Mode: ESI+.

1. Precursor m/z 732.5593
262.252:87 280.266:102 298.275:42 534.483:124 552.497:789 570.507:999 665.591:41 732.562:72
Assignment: Neutral losses: C6H10O5 to 570.507, C6H12O6 to 552.497. Tentatively the lipid HexCer 34:1;O4 (C40H77NO10, [M+H]+). It comes off at 10.4 min.

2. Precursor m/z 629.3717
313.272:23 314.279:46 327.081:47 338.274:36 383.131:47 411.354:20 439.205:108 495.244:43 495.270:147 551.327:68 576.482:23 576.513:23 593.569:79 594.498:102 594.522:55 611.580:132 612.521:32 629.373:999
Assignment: Neutral losses: C6H6 to 551.327. Ion formula probably C38H55NaO4P+. This ion alone may not settle the call. It comes off at 10.4 min.

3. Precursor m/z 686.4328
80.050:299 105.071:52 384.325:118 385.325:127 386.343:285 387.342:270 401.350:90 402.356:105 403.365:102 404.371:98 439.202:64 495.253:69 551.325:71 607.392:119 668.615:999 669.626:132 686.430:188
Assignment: By mass alone: 105.071 C8H9+, 80.050 C5H6N+. It comes off at 10.4 min.

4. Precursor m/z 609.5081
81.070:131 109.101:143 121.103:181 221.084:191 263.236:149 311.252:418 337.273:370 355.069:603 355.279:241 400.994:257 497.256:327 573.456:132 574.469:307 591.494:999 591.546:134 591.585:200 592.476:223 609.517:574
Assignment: Neutral losses: H2O to 591.494. Ion formula probably C37H69O6+. It comes off at 10.4 min.

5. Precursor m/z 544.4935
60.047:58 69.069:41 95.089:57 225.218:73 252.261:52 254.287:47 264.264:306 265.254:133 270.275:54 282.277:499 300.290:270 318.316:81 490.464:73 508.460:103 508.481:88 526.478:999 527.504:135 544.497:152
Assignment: Ion formula probably C32H66NO5+. This ion alone may not settle the call. It comes off at 10.4 min.

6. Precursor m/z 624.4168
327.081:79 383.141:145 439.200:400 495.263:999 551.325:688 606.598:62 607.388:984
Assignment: Neutral losses: NH3 to 607.388. Ion formula probably C38H59NO4P+. It comes off at 10.4 min.
Chance of each structure for C38H55O4P [M+NH4]+: CC(C)(C)c1ccc(OP(=O)(Oc2ccc(C(C)(C)C)cc2C(C)(C)C)Oc2ccc(C(C)(C)C)cc2C(C)(C)C)cc1 (in silico) (0.17); other (0.83)

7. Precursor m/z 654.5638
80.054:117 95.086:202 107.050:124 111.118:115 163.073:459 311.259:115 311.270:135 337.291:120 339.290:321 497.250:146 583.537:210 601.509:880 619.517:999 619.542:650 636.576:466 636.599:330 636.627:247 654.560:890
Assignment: Ion formula probably C39H76NO6+. A better scan would help confirm this. It comes off at 10.4 min.

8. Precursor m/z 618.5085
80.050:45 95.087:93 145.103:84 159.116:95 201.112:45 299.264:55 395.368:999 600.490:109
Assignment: Ion formula probably C38H68NO5+. A better scan would help confirm this. It comes off at 10.4 min.

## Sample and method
Source given for the study: unidentified soil organisms
MS platform: TripleTOF 5600
Study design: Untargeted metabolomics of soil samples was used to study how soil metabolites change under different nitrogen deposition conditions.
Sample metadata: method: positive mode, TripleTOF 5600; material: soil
Dataset: Nitrogen deposition soil samples
